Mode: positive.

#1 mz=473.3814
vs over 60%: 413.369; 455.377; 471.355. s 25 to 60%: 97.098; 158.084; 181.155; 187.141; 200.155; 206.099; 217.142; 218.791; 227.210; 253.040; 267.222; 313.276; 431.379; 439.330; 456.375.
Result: Ion formula probably C27H53O6+. This scan alone may not settle the call. Much of the strong signal is not assigned to this ion. RT 8.1 min.

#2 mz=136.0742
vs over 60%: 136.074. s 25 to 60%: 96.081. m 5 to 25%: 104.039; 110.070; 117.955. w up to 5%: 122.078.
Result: Ion formula probably C6H11NNaO+. RT 8.2 min.
Fragment ions: 136.074 precursor | 96.081 C6H10N+

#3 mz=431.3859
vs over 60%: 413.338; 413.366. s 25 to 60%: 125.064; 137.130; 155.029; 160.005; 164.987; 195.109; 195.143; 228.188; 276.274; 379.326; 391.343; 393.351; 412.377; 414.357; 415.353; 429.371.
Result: Ion formula probably C29H51O2+. This scan alone may not settle the call. Much of the strong signal is not assigned to this ion. RT 8.1 min.

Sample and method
Species: Homo sapiens
Acquired on: maXis (Bruker Daltonics maXis series)
Preparation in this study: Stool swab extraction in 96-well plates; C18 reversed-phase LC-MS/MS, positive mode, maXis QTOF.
Material: human stool
Title: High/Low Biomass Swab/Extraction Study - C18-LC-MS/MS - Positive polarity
Keywords: HighBiomass, LowBiomass
Accession: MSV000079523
